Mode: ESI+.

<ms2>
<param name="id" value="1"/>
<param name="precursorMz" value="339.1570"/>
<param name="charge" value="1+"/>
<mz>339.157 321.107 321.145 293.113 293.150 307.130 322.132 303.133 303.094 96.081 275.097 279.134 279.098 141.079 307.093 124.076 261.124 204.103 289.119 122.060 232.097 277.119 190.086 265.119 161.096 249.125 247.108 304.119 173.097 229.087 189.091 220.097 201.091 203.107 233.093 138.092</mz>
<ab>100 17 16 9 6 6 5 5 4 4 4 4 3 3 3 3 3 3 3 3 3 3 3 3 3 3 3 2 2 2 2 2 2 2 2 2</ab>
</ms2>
Composition C16H23N2O6+; not identified further. (p = 0.94). tR 2.2 min.
Peaks: 96.081: C6H10N+; 122.060: C7H8NO+; 124.076: C7H10NO+; 138.092: C8H12NO+; 161.096: C11H13O+ (C5H10N2O5 lost); 173.097: C12H13O+ (C4H10N2O5 lost); 189.091: C12H13O2+ (C4H10N2O4 lost); 190.086: C11H12NO2+ (C5H11NO4 lost); 201.091: C13H13O2+ (C3H10N2O4 lost); 203.107: C13H15O2+ (C3H8N2O4 lost); 204.103: C12H14NO2+ (C4H9NO4 lost); 220.097: C12H14NO3+ (C4H9NO3 lost); 229.087: C14H13O3+ (C2H10N2O3 lost); 232.097: C13H14NO3+ (C3H9NO3 lost); 233.093: C12H13N2O3+ (C4H10O3 lost); 247.108: C13H15N2O3+ (C3H8O3 lost); 249.125: C13H17N2O3+ (C3H6O3 lost); 261.124: C14H17N2O3+ (C2H6O3 lost); 265.119: C13H17N2O4+ (C3H6O2 lost); 277.119: C14H17N2O4+ (C2H6O2 lost); 279.098: C13H15N2O5+ (C3H8O lost); 279.134: C14H19N2O4+ (C2H4O2 lost); 289.119: C15H17N2O4+ (CH6O2 lost); 293.113: C14H17N2O5+ (C2H6O lost); 293.150: C15H21N2O4+ (CH2O2 lost); 303.133: C16H19N2O4+ (2 H2O lost); 304.119: C16H18NO5+ (H2O + NH3 lost); 307.130: C15H19N2O5+ (CH4O lost); 321.145: C16H21N2O5+ (H2O lost); 339.157: precursor
Ranked candidates for C16H22N2O6 [M+H]+: Pyriferine b, C=C1CCC(OC)C(=O)C1=C(O)C1(C)NC(=O)CCC(N)C(=O)O1 0.13; something else 0.87

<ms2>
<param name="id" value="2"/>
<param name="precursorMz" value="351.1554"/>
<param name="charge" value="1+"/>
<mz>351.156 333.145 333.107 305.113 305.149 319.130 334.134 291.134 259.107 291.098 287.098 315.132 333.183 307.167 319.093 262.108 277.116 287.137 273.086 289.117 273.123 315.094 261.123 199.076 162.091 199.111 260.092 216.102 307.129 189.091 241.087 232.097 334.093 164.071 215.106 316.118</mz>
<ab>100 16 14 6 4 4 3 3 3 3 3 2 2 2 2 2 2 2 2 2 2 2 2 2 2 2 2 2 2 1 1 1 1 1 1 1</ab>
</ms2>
Tentative composition C17H23N2O6+. (p = 0.75). tR 2.2 min.
Peaks: 162.091: C10H12NO+ (C7H11NO5 lost); 164.071: C9H10NO2+ (C8H13NO4 lost); 189.091: C12H13O2+ (C5H10N2O4 lost); 199.076: C13H11O2+ (C4H12N2O4 lost); 199.111: C14H15O+ (C3H8N2O5 lost); 215.106: C14H15O2+ (C3H8N2O4 lost); 216.102: C13H14NO2+ (C4H9NO4 lost); 232.097: C13H14NO3+ (C4H9NO3 lost); 241.087: C15H13O3+ (C2H10N2O3 lost); 259.107: C14H15N2O3+ (C3H8O3 lost); 260.092: C14H14NO4+ (C3H9NO2 lost); 261.123: C14H17N2O3+ (C3H6O3 lost); 262.108: C14H16NO4+ (C3H7NO2 lost); 273.086: C14H13N2O4+ (C3H10O2 lost); 273.123: C15H17N2O3+ (C2H6O3 lost); 287.137: C13H21NO6+•; 289.117: C15H17N2O4+ (C2H6O2 lost); 291.098: C14H15N2O5+ (C3H8O lost); 291.134: C15H19N2O4+ (C2H4O2 lost); 305.113: C15H17N2O5+ (C2H6O lost); 305.149: C16H21N2O4+ (CH2O2 lost); 307.129: C15H19N2O5+ (C2H4O lost); 316.118: C17H18NO5+ (H2O + NH3 lost); 319.130: C16H19N2O5+ (CH4O lost); 333.145: C17H21N2O5+ (H2O lost); 351.156: precursor

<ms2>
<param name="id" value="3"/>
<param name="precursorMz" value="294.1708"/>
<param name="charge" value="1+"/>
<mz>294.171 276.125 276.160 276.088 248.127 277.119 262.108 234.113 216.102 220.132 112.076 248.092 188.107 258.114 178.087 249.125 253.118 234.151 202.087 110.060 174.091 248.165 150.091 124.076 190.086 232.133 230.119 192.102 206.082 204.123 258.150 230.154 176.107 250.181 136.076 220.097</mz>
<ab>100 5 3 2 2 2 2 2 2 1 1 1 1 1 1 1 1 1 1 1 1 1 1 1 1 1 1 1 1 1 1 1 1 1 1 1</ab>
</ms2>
Tentative composition C16H24NO4+. (p = 0.57). tR 2.3 min.
Peaks: 110.060: C6H8NO+ (C10H16O3 lost); 112.076: C6H10NO+ (C10H14O3 lost); 124.076: C7H10NO+ (C9H14O3 lost); 136.076: C8H10NO+ (C8H14O3 lost); 150.091: C9H12NO+ (C7H12O3 lost); 174.091: C11H12NO+ (C5H12O3 lost); 176.107: C11H14NO+ (C5H10O3 lost); 178.087: C10H12NO2+ (C6H12O2 lost); 188.107: C12H14NO+ (C4H10O3 lost); 190.086: C11H12NO2+ (C5H12O2 lost); 192.102: C11H14NO2+ (C5H10O2 lost); 204.123: C9H18NO4+ (C7H6 lost); 206.082: C11H12NO3+ (C5H12O lost); 216.102: C13H14NO2+ (C3H10O2 lost); 220.097: C12H14NO3+ (C4H10O lost); 220.132: C13H18NO2+ (C3H6O2 lost); 230.119: C14H16NO2+ (C2H8O2 lost); 230.154: C15H20NO+ (CH2O2 + H2O lost); 232.133: C14H18NO2+ (C2H6O2 lost); 234.113: C13H16NO3+ (C3H8O lost); 248.127: C14H18NO3+ (C2H6O lost); 248.165: C15H22NO2+ (CH2O2 lost); 250.181: C15H24NO2+ (CO2 lost); 258.150: C16H20NO2+ (2 H2O lost); 276.160: C16H22NO3+ (H2O lost); 294.171: precursor

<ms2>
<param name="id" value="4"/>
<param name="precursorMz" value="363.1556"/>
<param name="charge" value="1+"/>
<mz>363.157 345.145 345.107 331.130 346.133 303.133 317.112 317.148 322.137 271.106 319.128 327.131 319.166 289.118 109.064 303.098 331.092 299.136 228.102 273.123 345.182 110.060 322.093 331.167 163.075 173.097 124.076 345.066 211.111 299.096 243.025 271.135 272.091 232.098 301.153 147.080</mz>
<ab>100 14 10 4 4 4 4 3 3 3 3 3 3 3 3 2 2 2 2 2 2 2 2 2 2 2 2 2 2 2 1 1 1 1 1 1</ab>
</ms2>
Tentative composition C18H23N2O6+. (p = 0.54). tR 2.3 min.
Peaks: 109.064: C7H9O+; 110.060: C6H8NO+; 124.076: C7H10NO+; 147.080: C10H11O+; 163.075: C10H11O2+; 173.097: C12H13O+ (C6H10N2O5 lost); 228.102: C14H14NO2+ (C4H9NO4 lost); 232.098: C13H14NO3+ (C5H9NO3 lost); 271.106: C12H17NO6+•; 272.091: C15H14NO4+ (C3H9NO2 lost); 273.123: C15H17N2O3+ (C3H6O3 lost); 289.118: C15H17N2O4+ (C3H6O2 lost); 299.136: C14H21NO6+•; 301.153: C17H21N2O3+ (CH2O3 lost); 303.098: C15H15N2O5+ (C3H8O lost); 303.133: C16H19N2O4+ (C2H4O2 lost); 317.112: C16H17N2O5+ (C2H6O lost); 317.148: C17H21N2O4+ (CH2O2 lost); 319.128: C16H19N2O5+ (C2H4O lost); 319.166: C17H23N2O4+ (CO2 lost); 331.130: C17H19N2O5+ (CH4O lost); 345.145: C18H21N2O5+ (H2O lost); 363.157: precursor
Ranked candidates for C18H22N2O6 [M+H]+: CCOC(=O)C1=C(C(=O)OC)C(C(=O)OC)C2C3=C(C=NN12)CCCC3 0.10; CCc1cc(C(=O)O)cc(CC)c1C1(O)C(=O)N2CCOCCN2C1=O 0.04; something else 0.86

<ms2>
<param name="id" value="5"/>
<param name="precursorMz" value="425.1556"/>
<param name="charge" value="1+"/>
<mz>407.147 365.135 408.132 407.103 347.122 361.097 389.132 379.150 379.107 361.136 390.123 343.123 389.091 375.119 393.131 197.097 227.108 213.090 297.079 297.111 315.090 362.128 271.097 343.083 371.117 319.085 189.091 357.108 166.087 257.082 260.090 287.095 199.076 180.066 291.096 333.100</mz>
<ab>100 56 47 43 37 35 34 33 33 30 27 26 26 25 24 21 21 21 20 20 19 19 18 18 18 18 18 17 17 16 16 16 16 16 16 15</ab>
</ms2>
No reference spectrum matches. No confident formula. Losses from the precursor: CH4O to 393.131, CH2O2 to 379.150, C2H4O2 to 365.135. tR 2.3 min.

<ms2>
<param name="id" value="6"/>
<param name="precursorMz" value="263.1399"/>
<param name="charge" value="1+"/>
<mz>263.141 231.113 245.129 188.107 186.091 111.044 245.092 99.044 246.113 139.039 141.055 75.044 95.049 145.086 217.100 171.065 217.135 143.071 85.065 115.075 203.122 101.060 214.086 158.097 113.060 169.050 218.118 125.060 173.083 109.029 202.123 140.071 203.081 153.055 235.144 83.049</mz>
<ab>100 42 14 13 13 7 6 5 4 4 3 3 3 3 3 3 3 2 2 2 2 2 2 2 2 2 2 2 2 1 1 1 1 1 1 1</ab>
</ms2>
Composition C14H19N2O3+; not identified further. A better scan would help confirm this. (p = 0.94). tR 2.3 min.
Peaks: 75.044: C3H7O2+ (C11H12N2O lost); 85.065: C5H9O+ (C9H10N2O2 lost); 95.049: C6H7O+ (C8H12N2O2 lost); 99.044: C5H7O2+ (C9H12N2O lost); 101.060: C5H9O2+ (C9H10N2O lost); 111.044: C6H7O2+ (C8H12N2O lost); 113.060: C6H9O2+ (C8H10N2O lost); 115.075: C6H11O2+ (C8H8N2O lost); 125.060: C7H9O2+ (C7H10N2O lost); 139.039: C7H7O3+ (C7H12N2 lost); 141.055: C7H9O3+ (C7H10N2 lost); 143.071: C7H11O3+ (C7H8N2 lost); 145.086: C7H13O3+ (C7H6N2 lost); 158.097: C11H12N+ (C3H7NO3 lost); 186.091: C12H12NO+ (C2H7NO2 lost); 188.107: C12H14NO+ (C2H5NO2 lost); 214.086: C13H12NO2+ (CH7NO lost); 218.118: C13H16NO2+ (CH3NO lost); 231.113: C13H15N2O2+ (CH4O lost); 245.129: C14H17N2O2+ (H2O lost); 246.113: C14H16NO3+ (NH3 lost); 263.141: precursor

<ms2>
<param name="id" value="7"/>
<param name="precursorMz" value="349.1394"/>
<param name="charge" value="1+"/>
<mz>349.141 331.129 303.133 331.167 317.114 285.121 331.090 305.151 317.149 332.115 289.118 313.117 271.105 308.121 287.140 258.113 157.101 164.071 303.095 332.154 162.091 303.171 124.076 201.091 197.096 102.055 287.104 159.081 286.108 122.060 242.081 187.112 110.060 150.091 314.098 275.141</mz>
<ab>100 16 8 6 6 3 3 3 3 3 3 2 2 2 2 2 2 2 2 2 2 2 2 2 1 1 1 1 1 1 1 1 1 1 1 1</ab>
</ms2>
Tentative composition C17H21N2O6+. A better scan would help confirm this. (p = 0.86). tR 2.3 min.
Peaks: 102.055: C4H8NO2+; 110.060: C6H8NO+; 122.060: C7H8NO+; 124.076: C7H10NO+; 150.091: C9H12NO+ (C8H9NO5 lost); 157.101: C12H13+ (C5H8N2O6 lost); 159.081: C11H11O+ (C6H10N2O5 lost); 162.091: C10H12NO+ (C7H9NO5 lost); 164.071: C9H10NO2+ (C8H11NO4 lost); 187.112: C13H15O+ (C4H6N2O5 lost); 197.096: C14H13O+ (C3H8N2O5 lost); 201.091: C13H13O2+ (C4H8N2O4 lost); 242.081: C14H12NO3+ (C3H9NO3 lost); 258.113: C15H16NO3+ (C2H5NO3 lost); 271.105: C12H17NO6+•; 285.121: C13H19NO6+•; 286.108: C16H16NO4+ (CH5NO2 lost); 287.104: C15H15N2O4+ (C2H6O2 lost); 287.140: C16H19N2O3+ (CH2O3 lost); 289.118: C15H17N2O4+ (C2H4O2 lost); 303.133: C16H19N2O4+ (CH2O2 lost); 313.117: C17H17N2O4+ (2 H2O lost); 317.114: C16H17N2O5+ (CH4O lost); 331.129: C17H19N2O5+ (H2O lost); 332.115: C17H18NO6+ (NH3 lost); 349.141: precursor

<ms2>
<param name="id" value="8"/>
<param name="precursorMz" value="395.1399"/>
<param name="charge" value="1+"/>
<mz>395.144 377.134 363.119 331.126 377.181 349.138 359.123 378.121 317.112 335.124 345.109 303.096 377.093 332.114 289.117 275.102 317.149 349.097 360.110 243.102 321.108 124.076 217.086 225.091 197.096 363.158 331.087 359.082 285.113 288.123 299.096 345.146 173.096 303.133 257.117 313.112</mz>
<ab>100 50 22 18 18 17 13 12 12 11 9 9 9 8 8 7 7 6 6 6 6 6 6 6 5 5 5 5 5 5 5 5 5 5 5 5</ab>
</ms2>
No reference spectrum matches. No confident formula. Losses from the precursor: C2H6O to 349.097. By mass alone: 124.076 C7H10NO+. tR 2.3 min.

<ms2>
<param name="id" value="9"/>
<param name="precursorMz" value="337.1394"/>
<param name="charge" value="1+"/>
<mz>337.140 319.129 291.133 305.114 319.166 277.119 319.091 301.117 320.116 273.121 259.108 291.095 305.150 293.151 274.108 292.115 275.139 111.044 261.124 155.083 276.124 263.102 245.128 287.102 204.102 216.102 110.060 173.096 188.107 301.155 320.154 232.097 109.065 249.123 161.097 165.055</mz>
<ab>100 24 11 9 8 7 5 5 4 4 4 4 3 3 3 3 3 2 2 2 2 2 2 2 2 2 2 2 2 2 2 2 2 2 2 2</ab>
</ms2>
Tentative composition C16H21N2O6+. (p = 0.81). tR 2.3 min.
Peaks: 109.065: C7H9O+; 110.060: C6H8NO+; 111.044: C6H7O2+; 161.097: C11H13O+ (C5H8N2O5 lost); 165.055: C9H9O3+ (C7H12N2O3 lost); 173.096: C12H13O+ (C4H8N2O5 lost); 188.107: C12H14NO+ (C4H7NO5 lost); 204.102: C12H14NO2+ (C4H7NO4 lost); 216.102: C13H14NO2+ (C3H7NO4 lost); 232.097: C13H14NO3+ (C3H7NO3 lost); 245.128: C14H17N2O2+ (C2H4O4 lost); 249.123: C13H17N2O3+ (C3H4O3 lost); 259.108: C14H15N2O3+ (C2H6O3 lost); 261.124: C14H17N2O3+ (C2H4O3 lost); 263.102: C13H15N2O4+ (C3H6O2 lost); 273.121: C12H19NO6+•; 274.108: C15H16NO4+ (CH5NO2 lost); 275.139: C15H19N2O3+ (CH2O3 lost); 276.124: C15H18NO4+ (CH3NO2 lost); 277.119: C14H17N2O4+ (C2H4O2 lost); 287.102: C15H15N2O4+ (CH6O2 lost); 291.133: C15H19N2O4+ (CH2O2 lost); 293.151: C15H21N2O4+ (CO2 lost); 305.114: C15H17N2O5+ (CH4O lost); 319.129: C16H19N2O5+ (H2O lost); 337.140: precursor

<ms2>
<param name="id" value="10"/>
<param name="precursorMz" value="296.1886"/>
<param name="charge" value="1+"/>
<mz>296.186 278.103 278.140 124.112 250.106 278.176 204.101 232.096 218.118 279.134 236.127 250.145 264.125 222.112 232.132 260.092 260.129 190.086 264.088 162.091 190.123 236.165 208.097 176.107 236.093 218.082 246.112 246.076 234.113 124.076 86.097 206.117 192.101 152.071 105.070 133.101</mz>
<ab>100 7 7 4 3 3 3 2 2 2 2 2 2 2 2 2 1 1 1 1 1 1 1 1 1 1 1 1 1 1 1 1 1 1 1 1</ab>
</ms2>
Tentative composition C16H26NO4+. tR 2.3 min.

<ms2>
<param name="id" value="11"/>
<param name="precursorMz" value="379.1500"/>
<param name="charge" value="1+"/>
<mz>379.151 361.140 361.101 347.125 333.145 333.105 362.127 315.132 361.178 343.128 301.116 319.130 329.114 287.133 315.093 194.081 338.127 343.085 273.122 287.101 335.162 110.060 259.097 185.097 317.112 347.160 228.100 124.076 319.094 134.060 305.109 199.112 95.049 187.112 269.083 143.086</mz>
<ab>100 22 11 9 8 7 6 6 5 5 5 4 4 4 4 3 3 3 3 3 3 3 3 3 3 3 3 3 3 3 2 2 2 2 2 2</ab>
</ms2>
Composition C18H23N2O7+; not identified further. A better scan would help confirm this. (p = 0.97). tR 2.3 min.
Peaks: 95.049: C6H7O+; 110.060: C6H8NO+; 124.076: C7H10NO+; 134.060: C8H8NO+; 143.086: C11H11+; 185.097: C13H13O+ (C5H10N2O6 lost); 187.112: C13H15O+ (C5H8N2O6 lost); 194.081: C10H12NO3+ (C8H11NO4 lost); 199.112: C14H15O+ (C4H8N2O6 lost); 228.100: C11H16O5+•; 259.097: C15H15O4+ (C3H8N2O3 lost); 273.122: C15H17N2O3+ (C3H6O4 lost); 287.101: C12H17NO7+•; 301.116: C13H19NO7+•; 315.132: C14H21NO7+•; 317.112: C16H17N2O5+ (C2H6O2 lost); 319.094: C15H15N2O6+ (C3H8O lost); 319.130: C16H19N2O5+ (C2H4O2 lost); 329.114: C17H17N2O5+ (CH6O2 lost); 333.145: C17H21N2O5+ (CH2O2 lost); 343.128: C18H19N2O5+ (2 H2O lost); 347.125: C17H19N2O6+ (CH4O lost); 361.140: C18H21N2O6+ (H2O lost); 379.151: precursor

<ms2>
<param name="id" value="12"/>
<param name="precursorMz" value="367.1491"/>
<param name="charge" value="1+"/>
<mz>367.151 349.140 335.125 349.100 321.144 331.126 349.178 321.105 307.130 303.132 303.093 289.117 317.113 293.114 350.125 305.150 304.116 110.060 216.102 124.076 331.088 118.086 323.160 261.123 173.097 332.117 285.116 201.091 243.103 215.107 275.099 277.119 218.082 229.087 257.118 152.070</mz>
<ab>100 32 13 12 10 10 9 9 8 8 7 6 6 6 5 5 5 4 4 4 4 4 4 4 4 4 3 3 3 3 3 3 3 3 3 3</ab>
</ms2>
Composition C17H23N2O7+; not identified further. A better scan would help confirm this. (p = 0.94). tR 2.3 min.
Peaks: 110.060: C6H8NO+; 118.086: C5H12NO2+; 124.076: C7H10NO+; 152.070: C8H10NO2+; 173.097: C12H13O+ (C5H10N2O6 lost); 201.091: C13H13O2+ (C4H10N2O5 lost); 215.107: C14H15O2+ (C3H8N2O5 lost); 216.102: C13H14NO2+ (C4H9NO5 lost); 218.082: C12H12NO3+ (C5H11NO4 lost); 229.087: C14H13O3+ (C3H10N2O4 lost); 243.103: C15H15O3+ (C2H8N2O4 lost); 257.118: C16H17O3+ (CH6N2O4 lost); 261.123: C14H17N2O3+ (C3H6O4 lost); 275.099: C11H17NO7+•; 277.119: C14H17N2O4+ (C3H6O3 lost); 289.117: C12H19NO7+•; 293.114: C14H17N2O5+ (C3H6O2 lost); 303.132: C13H21NO7+•; 305.150: C16H21N2O4+ (CH2O3 lost); 307.130: C15H19N2O5+ (C2H4O2 lost); 317.113: C16H17N2O5+ (CH6O2 lost); 321.144: C16H21N2O5+ (CH2O2 lost); 323.160: C16H23N2O5+ (CO2 lost); 335.125: C16H19N2O6+ (CH4O lost); 349.140: C17H21N2O6+ (H2O lost); 367.151: precursor

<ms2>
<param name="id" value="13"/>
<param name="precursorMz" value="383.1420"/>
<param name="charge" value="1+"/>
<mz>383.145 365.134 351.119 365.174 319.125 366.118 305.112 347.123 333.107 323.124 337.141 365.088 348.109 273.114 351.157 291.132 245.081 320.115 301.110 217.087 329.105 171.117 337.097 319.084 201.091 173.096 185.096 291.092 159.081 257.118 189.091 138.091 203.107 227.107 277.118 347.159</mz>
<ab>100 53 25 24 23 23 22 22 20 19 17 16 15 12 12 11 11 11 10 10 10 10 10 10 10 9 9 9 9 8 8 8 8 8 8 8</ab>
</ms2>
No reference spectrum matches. No confident formula. Losses from the precursor: CH2O2 + H2O to 319.125. By mass alone: 171.117 C13H15+. tR 2.3 min.

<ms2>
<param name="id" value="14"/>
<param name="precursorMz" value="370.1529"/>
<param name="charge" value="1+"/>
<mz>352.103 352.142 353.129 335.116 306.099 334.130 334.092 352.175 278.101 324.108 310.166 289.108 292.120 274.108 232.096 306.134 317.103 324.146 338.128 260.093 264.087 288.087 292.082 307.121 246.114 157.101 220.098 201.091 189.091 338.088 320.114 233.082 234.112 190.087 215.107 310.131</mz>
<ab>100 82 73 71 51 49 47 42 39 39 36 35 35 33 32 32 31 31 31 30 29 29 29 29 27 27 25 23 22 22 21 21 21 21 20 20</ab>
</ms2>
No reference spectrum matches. No confident formula. Losses from the precursor: H2O to 352.142, CH4O to 338.128, H2O + NH3 to 335.116, CH2O2 to 324.146. By mass alone: 157.101 C12H13+. tR 2.3 min.

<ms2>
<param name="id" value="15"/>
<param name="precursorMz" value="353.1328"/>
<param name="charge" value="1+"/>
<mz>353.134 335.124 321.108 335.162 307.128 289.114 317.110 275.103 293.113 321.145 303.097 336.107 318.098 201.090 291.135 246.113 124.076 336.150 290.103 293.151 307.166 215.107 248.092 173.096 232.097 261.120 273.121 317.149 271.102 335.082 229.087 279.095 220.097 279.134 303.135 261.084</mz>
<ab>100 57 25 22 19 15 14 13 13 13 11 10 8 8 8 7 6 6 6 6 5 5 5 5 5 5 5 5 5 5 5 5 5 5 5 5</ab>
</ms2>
Tentative composition C16H21N2O7+. A better scan would help confirm this. (p = 0.76). tR 2.3 min.
Peaks: 124.076: C7H10NO+; 173.096: C12H13O+ (C4H8N2O6 lost); 201.090: C13H13O2+ (C3H8N2O5 lost); 215.107: C14H15O2+ (C2H6N2O5 lost); 220.097: C12H14NO3+ (C4H7NO4 lost); 229.087: C14H13O3+ (C2H8N2O4 lost); 232.097: C13H14NO3+ (C3H7NO4 lost); 246.113: C14H16NO3+ (C2H5NO4 lost); 248.092: C13H14NO4+ (C3H7NO3 lost); 275.103: C14H15N2O4+ (C2H6O3 lost); 279.134: C14H19N2O4+ (C2H2O3 lost); 289.114: C12H19NO7+•; 290.103: C15H16NO5+ (CH5NO2 lost); 291.135: C15H19N2O4+ (CH2O3 lost); 293.113: C14H17N2O5+ (C2H4O2 lost); 303.097: C15H15N2O5+ (CH6O2 lost); 307.128: C15H19N2O5+ (CH2O2 lost); 318.098: C16H16NO6+ (H2O + NH3 lost); 321.108: C15H17N2O6+ (CH4O lost); 335.124: C16H19N2O6+ (H2O lost); 336.107: C16H18NO7+ (NH3 lost); 353.134: precursor

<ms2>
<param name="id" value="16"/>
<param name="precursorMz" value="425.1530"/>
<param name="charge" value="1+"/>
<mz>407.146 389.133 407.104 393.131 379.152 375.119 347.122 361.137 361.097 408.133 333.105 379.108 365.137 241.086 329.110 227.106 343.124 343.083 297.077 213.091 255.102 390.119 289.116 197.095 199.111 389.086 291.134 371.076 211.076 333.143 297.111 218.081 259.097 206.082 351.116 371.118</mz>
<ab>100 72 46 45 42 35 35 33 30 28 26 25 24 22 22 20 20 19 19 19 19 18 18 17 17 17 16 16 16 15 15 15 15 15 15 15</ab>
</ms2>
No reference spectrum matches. No confident formula. Losses from the precursor: 2 H2O to 389.133, CH2O2 + H2O to 361.137. tR 2.3 min.

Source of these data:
Source given for the study: environmental samples
MS platform: Q Exactive
Study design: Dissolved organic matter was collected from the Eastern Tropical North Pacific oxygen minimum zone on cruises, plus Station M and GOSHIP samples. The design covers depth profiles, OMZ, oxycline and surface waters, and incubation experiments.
Run details: method: C18 reverse phase, Q Exactive, positive ESI; extract: solid phase extraction (PPL), methanol; material: dissolved organic matter from seawater (PPL extract); setting: Station M
Data set: Lab ETNP 2017 and 2018
